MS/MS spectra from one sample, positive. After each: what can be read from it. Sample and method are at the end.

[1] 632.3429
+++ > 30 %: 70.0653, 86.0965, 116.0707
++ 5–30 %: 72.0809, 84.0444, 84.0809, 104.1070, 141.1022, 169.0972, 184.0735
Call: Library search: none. No confident formula. Small ions: 169.0972 C8H13N2O2+, 141.1022 C7H13N2O+, 116.0707 C5H10NO2+, 104.1070 C5H14NO+, 86.0965 C5H12N+, 84.0809 C5H10N+, 84.0444 C4H6NO+, 72.0809 C4H10N+, 70.0653 C4H8N+. Often a marker: 84.0809 (lysine or pipecolate immonium), 70.0653 (proline immonium); isomers are possible. It comes off at 2.6 min.

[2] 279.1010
+++ > 30 %: 56.0498 [C3H6N+], 70.0652 [C4H8N+], 84.0444 [C4H6NO+], 84.0808 [C5H10N+], 104.0529 [C4H10NS+], 132.0115 [C4H6NO2S+], 133.0318 [C5H9O2S+], 148.0757 [C9H10NO+], 149.0234 [C8H5O3+], 150.0584 [C5H12NO2S+]
Call: Tentatively gamma-Glutamylmethionine, CSCCC(NC(=O)CCC(N)C(=O)O)C(=O)O (C10H18N2O5S, [M+H]+). Class: Carboxylic acids and derivatives. (p = 0.58). It comes off at 0.7 min.
Possible structures for C10H18N2O5S [M+H]+ (probability): gamma-Glutamylmethionine, CSCCC(NC(=O)CCC(N)C(=O)O)C(=O)O: 0.58 | not listed: 0.42

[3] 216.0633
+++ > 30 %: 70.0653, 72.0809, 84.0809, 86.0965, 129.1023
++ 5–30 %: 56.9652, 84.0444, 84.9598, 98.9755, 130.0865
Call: Best ion formula, uncertain: C10H11NNaO3+. Another ion of the same compound would help confirm this. It comes off at 1.6 min.

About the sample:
Organism or sample type: Mus musculus
Instrument: Q Exactive
Study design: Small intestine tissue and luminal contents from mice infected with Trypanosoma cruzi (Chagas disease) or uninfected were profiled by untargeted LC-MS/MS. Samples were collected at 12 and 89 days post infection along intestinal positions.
Setting: jejunum
Health: Chagas disease
Treatment: Trypanosoma cruzi infection
Material: small intestine tissue
Time: 89 days post infection
Method: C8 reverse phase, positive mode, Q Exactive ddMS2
Distance from anus: 25 cm
Dataset: Mice GIMap Small-Intestine Positive
